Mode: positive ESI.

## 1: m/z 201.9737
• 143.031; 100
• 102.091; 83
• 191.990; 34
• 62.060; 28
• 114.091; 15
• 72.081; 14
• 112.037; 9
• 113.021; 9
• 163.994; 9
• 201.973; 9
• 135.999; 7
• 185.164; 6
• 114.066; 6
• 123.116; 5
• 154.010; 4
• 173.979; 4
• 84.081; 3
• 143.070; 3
Not annotated. Eluted at 0.3 min.

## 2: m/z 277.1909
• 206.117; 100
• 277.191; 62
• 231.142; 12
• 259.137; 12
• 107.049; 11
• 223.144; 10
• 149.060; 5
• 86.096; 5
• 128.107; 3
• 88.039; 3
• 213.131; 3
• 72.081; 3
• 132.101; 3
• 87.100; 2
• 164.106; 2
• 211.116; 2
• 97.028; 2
Likely formula C16H24N2O2 ([M+H]+, ion C16H25N2O2+). Eluted at 0.4 min.
Assigned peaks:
86.096 = C5H12N+
107.049 = C7H7O+
149.060 = C9H9O2+
206.117 = C12H16NO2+
223.144 = C12H19N2O2+
277.191 = C16H25N2O2+ (precursor)
Possible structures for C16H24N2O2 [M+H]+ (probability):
0.21 O=C(CCc1ccc(O)cc1)NCCCN1CCCC1 (in silico)
0.79 not listed

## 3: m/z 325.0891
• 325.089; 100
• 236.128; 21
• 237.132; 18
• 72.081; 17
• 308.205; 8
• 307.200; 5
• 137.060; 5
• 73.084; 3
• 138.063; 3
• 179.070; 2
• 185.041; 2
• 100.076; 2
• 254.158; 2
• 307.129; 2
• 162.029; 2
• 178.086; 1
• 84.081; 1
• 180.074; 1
By mass alone: 137.060 C8H9O2+, 100.076 C5H10NO+, 84.081 C5H10N+, 72.081 C4H10N+. Eluted at 0.5 min.

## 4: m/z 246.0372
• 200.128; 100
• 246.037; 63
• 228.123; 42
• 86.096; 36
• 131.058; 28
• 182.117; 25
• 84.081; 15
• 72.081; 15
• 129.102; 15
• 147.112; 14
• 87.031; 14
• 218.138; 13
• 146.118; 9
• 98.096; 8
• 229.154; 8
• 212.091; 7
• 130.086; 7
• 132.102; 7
No annotation. Eluted at 0.5 min.

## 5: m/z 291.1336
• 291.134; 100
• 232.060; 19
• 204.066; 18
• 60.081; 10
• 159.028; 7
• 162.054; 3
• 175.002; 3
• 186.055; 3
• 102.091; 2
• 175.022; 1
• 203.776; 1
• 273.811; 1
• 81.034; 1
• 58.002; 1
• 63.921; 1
Likely formula C15H18N2O4 ([M+H]+, ion C15H19N2O4+). Eluted at 0.5 min.
Assigned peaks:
60.081 = C3H10N+
81.034 = C5H5O+
102.091 = C5H12NO+
162.054 = C9H8NO2+
186.055 = C11H8NO2+
204.066 = C11H10NO3+
232.060 = C12H10NO4+
291.134 = C15H19N2O4+ (precursor)

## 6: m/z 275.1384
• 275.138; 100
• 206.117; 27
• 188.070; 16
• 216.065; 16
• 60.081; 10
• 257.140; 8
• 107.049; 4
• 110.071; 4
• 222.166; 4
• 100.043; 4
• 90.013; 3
Mass differences fit C3H9N to 216.065. Candidate ion formulas, none certain: C15H19N2O3+ 0.70. Top candidate: [M+H]+ of C15H18N2O3. Under C15H19N2O3+: fragments: 216.065 C12H10NO3+, 206.117 C12H16NO2+, 188.070 C11H10NO2+, 107.049 C7H7O+, 60.081 C3H10N+. Eluted at 0.7 min.

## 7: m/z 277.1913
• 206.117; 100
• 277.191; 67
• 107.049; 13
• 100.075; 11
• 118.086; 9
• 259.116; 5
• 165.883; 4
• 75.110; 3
Likely formula C16H24N2O2 ([M+H]+, ion C16H25N2O2+). Eluted at 0.8 min.
Assigned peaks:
100.075 = C5H10NO+
107.049 = C7H7O+
118.086 = C5H12NO2+
206.117 = C12H16NO2+
277.191 = C16H25N2O2+ (precursor)
Possible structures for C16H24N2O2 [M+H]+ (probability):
0.21 O=C(CCc1ccc(O)cc1)NCCCN1CCCC1 (in silico)
0.79 not listed

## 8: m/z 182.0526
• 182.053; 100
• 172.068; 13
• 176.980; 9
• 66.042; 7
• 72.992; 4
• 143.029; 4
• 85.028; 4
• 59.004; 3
Tentative composition C9H9O4+. What was isolated is the M+1 isotope of that ion. Eluted at 1.5 min.

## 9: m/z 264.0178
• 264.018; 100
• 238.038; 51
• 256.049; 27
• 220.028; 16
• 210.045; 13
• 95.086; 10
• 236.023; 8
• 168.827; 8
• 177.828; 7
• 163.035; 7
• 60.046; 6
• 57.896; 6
Likely metal adduct ion. Eluted at 1.5 min.

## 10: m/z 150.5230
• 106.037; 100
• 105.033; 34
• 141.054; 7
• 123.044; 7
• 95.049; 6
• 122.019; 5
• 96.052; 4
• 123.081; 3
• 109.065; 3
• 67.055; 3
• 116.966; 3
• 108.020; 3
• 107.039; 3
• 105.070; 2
No annotation. Eluted at 1.6 min.

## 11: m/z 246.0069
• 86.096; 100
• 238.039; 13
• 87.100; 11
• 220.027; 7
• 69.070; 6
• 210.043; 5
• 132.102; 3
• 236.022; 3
No annotation. Eluted at 1.6 min.

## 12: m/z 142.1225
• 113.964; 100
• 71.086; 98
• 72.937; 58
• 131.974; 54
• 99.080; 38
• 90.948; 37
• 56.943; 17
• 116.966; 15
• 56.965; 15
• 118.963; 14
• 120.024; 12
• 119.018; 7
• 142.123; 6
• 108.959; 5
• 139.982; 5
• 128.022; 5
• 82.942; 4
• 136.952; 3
Tentative composition C8H16NO+. Possibly formed in the source. Much of the strong signal is not assigned to this ion. Eluted at 1.6 min.

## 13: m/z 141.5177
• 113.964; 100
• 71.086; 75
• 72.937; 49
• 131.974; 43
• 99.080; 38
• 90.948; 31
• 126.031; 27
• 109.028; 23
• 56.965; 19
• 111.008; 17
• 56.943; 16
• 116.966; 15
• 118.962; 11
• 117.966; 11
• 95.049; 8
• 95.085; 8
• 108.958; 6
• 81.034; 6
Unassigned. Eluted at 1.7 min.

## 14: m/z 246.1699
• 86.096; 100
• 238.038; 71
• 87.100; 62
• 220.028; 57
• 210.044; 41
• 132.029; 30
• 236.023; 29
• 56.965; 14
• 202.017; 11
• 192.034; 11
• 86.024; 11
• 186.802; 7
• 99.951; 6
Tentative composition C12H24NO4+. Much of the strong signal is not assigned to this ion. Eluted at 1.7 min.

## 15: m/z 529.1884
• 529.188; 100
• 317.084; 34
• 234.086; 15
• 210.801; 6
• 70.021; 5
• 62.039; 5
Tentative composition C22H34NaO13+. Eluted at 2.2 min.
Assigned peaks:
234.086 = C11H15NaO4+•
317.084 = C11H18NaO9+
529.188 = C22H34NaO13+ (precursor)

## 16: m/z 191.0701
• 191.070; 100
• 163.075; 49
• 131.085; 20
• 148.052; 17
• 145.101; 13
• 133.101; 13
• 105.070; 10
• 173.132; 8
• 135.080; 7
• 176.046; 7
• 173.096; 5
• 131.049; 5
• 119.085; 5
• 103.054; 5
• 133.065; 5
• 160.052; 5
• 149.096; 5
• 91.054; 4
[M+H-H2O]+ of C11H12O4; a weak lead is 3,4-Dimethoxycinnamic acid, COc1ccc(C=CC(=O)O)cc1OC or something close to it. Eluted at 2.6 min.
Assigned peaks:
91.054 = C7H7+
103.054 = C8H7+
105.070 = C8H9+
119.085 = C9H11+
131.049 = C9H7O+
133.065 = C9H9O+
135.080 = C9H11O+
148.052 = C9H8O2+•
163.075 = C10H11O2+
176.046 = C10H8O3+•
191.070 = C11H11O3+ (precursor)
Possible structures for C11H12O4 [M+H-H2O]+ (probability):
0.44 3,4-Dimethoxycinnamic acid, COc1ccc(C=CC(=O)O)cc1OC
0.03 3,5-Dimethoxycinnamic acid, COc1cc(C=CC(=O)O)cc(OC)c1
0.53 not listed

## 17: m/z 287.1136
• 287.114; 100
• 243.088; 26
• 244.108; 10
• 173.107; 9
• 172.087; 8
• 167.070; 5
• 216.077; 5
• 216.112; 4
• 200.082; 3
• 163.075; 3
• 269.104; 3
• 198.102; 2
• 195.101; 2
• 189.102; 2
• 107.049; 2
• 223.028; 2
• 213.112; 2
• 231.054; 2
[M+H]+ of C14H14N4O3; best candidate, uncertain: 10-(2-hydroxyethyl)-7,8-dimethylbenzo[g]pteridine-2,4-dione, Cc1cc2nc3c(=O)[nH]c(=O)nc-3n(CCO)c2cc1C. Class: Pteridines and derivatives. Eluted at 2.7 min.
Assigned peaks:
107.049 = C7H7O+
163.075 = C10H11O2+
167.070 = C9H11O3+
172.087 = C10H10N3+
173.107 = C11H13N2+
189.102 = C11H13N2O+
198.102 = C12H12N3+
200.082 = C11H10N3O+
216.077 = C11H10N3O2+
243.088 = C12H11N4O2+
244.108 = C13H14N3O2+
269.104 = C14H13N4O2+
287.114 = C14H15N4O3+ (precursor)
Possible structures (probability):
0.50 10-(2-hydroxyethyl)-7,8-dimethylbenzo[g]pteridine-2,4-dione, Cc1cc2nc3c(=O)[nH]c(=O)nc-3n(CCO)c2cc1C as [M+H]+
0.05 Cc1cc2c(cc1C)N(CCO)C1=NC(=O)NC(=O)C1(O)N2 as [M+H-H2O]+
0.45 not listed

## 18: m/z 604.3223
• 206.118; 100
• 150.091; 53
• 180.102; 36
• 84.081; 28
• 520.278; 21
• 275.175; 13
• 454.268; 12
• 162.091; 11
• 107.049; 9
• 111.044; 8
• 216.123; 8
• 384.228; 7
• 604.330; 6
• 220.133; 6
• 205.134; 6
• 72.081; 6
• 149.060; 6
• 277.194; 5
Tentative composition C31H46N3O9+. Eluted at 2.8 min.
Assigned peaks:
72.081 = C4H10N+
84.081 = C5H10N+
107.049 = C7H7O+
111.044 = C6H7O2+
149.060 = C9H9O2+
150.091 = C9H12NO+
162.091 = C10H12NO+
180.102 = C10H14NO2+
206.118 = C12H16NO2+
216.123 = C10H18NO4+
220.133 = C13H18NO2+
275.175 = C16H23N2O2+
384.228 = C22H30N3O3+
454.268 = C26H36N3O4+
520.278 = C27H40N2O8+•
Possible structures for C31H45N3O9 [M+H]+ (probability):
0.14 O=C(CCc1ccc(O)cc1)NCCCN(CCCCNCC(=O)C(O)C(O)C(O)CO)C(=O)CCc1ccc(O)cc1 (in silico)
0.86 not listed

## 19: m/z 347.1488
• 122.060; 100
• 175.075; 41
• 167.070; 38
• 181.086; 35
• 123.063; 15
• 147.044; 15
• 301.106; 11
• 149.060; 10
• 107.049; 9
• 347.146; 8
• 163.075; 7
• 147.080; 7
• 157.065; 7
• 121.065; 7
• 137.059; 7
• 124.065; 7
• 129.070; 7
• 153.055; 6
Likely formula C19H22O6 ([M+H]+, ion C19H23O6+). Eluted at 3.0 min.
Assigned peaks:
107.049 = C7H7O+
121.065 = C8H9O+
129.070 = C10H9+
137.059 = C8H9O2+
147.044 = C9H7O2+
147.080 = C10H11O+
149.060 = C9H9O2+
153.055 = C8H9O3+
157.065 = C11H9O+
163.075 = C10H11O2+
167.070 = C9H11O3+
175.075 = C11H11O2+
181.086 = C10H13O3+
301.106 = C17H17O5+
347.146 = C19H23O6+ (precursor)

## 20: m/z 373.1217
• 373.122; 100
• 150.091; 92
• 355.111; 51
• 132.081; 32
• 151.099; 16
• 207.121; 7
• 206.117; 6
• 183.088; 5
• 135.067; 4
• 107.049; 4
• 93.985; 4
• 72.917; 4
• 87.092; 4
[M+H]+ of C19H20N2O4S, probably Hydroxypioglitazone, CC(O)c1ccc(CCOc2ccc(CC3SC(=O)NC3=O)cc2)nc1. Eluted at 3.1 min.
Assigned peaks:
107.049 = C7H7O+ hydroxybenzyl
132.081 = C9H10N+
150.091 = C9H12NO+
151.099 = C9H13NO+•
206.117 = C12H16NO2+
355.111 = C19H19N2O3S+
373.122 = C19H21N2O4S+ (precursor)
Possible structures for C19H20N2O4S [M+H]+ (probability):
0.82 Hydroxypioglitazone, CC(O)c1ccc(CCOc2ccc(CC3SC(=O)NC3=O)cc2)nc1
0.06 CCc1ccc(C(O)COc2ccc(CC3SC(=O)NC3=O)cc2)nc1
0.12 not listed

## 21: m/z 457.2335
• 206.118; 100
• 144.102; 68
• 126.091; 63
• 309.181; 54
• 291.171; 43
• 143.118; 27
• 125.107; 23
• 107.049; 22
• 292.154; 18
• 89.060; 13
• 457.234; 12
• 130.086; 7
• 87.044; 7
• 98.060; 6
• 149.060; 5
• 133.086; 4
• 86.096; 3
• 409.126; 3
Tentative composition C25H33N2O6+. Eluted at 3.4 min.
Assigned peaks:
87.044 = C4H7O2+
98.060 = C5H8NO+
107.049 = C7H7O+
125.107 = C7H13N2+
126.091 = C7H12NO+
130.086 = C6H12NO2+
143.118 = C7H15N2O+
144.102 = C7H14NO2+
149.060 = C9H9O2+
206.118 = C12H16NO2+
291.171 = C16H23N2O3+
292.154 = C16H22NO4+
309.181 = C16H25N2O4+
457.234 = C25H33N2O6+ (precursor)
Possible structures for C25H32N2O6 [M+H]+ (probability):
0.12 O=C(O)CCCN(CCCNC(=O)CCc1ccc(O)cc1)C(=O)CCc1ccc(O)cc1 (in silico)
0.88 not listed

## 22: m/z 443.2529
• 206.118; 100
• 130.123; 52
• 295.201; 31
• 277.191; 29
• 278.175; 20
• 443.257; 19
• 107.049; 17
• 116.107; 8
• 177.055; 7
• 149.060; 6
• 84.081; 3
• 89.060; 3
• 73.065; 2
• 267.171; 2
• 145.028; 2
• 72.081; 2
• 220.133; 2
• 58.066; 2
Likely formula C25H34N2O5 ([M+H]+, ion C25H35N2O5+). Eluted at 3.4 min.
Assigned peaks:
107.049 = C7H7O+
116.107 = C6H14NO+
130.123 = C7H16NO+
149.060 = C9H9O2+
177.055 = C10H9O3+
206.118 = C12H16NO2+
277.191 = C16H25N2O2+
278.175 = C16H24NO3+
295.201 = C16H27N2O3+
443.257 = C25H35N2O5+ (precursor)
Possible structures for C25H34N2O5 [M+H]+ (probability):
0.18 O=C(CCc1ccc(O)cc1)NCCCN(CCCCO)C(=O)CCc1ccc(O)cc1 (in silico)
0.82 not listed

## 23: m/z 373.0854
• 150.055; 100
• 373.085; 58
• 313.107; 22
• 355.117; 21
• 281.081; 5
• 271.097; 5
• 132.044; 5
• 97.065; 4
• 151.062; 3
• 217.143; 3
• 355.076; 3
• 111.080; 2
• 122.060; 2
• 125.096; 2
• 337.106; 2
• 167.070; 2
[M+H]+ of C18H16N2O5S, probably O=C1NC(=O)C(Cc2ccc(OCCc3ccc(C(=O)O)cn3)cc2)S1. Eluted at 3.6 min.
Assigned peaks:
97.065 = C6H9O+
132.044 = C8H6NO+
150.055 = C8H8NO2+
271.097 = C16H15O4+
281.081 = C17H13O4+
313.107 = C18H17O5+
373.085 = C18H17N2O5S+ (precursor)
Possible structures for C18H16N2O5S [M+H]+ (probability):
0.72 O=C1NC(=O)C(Cc2ccc(OCCc3ccc(C(=O)O)cn3)cc2)S1
0.28 not listed

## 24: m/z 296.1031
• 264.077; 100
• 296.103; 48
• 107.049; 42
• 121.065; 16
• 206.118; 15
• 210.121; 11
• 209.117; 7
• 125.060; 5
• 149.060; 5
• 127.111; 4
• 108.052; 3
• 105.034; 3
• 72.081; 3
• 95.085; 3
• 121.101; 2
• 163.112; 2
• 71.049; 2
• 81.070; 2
[M+H]+ of C16H13N3O3, probably Mebendazole, COC(=O)Nc1nc2ccc(C(=O)c3ccccc3)cc2[nH]1. Eluted at 4.0 min.
Assigned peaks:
107.049 = C7H7O+
121.065 = C8H9O+
125.060 = C7H9O2+
149.060 = C9H9O2+
264.077 = C15H10N3O2+
296.103 = C16H14N3O3+ (precursor)
Possible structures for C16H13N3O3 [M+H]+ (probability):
0.79 Mebendazole, COC(=O)Nc1nc2ccc(C(=O)c3ccccc3)cc2[nH]1
0.04 COC(=O)c1cccc2c1NC(=O)C2=NNc1ccccc1
0.17 not listed

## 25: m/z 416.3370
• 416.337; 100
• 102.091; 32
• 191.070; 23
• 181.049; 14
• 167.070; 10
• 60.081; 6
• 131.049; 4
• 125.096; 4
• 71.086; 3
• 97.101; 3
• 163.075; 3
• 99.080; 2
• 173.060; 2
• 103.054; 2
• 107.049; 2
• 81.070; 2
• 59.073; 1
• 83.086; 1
Tentative composition C23H46NO5+. This scan alone may not settle the call. Eluted at 4.1 min.
Assigned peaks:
60.081 = C3H10N+
71.086 = C5H11+
81.070 = C6H9+
83.086 = C6H11+
97.101 = C7H13+
99.080 = C6H11O+
102.091 = C5H12NO+
103.054 = C8H7+
107.049 = C7H7O+
125.096 = C8H13O+
131.049 = C9H7O+
163.075 = C10H11O2+
167.070 = C9H11O3+
416.337 = C23H46NO5+ (precursor)

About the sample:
Source given for the study: environmental samples
MS platform: Q Exactive
Study design: Environmental samples from many habitats (soil, sediment, water, plants, animals) contributed to the Earth Microbiome Project were profiled by untargeted LC-MS/MS. The design is a cross-habitat survey without a single intervention; blanks and QC mixes are included.
Preparation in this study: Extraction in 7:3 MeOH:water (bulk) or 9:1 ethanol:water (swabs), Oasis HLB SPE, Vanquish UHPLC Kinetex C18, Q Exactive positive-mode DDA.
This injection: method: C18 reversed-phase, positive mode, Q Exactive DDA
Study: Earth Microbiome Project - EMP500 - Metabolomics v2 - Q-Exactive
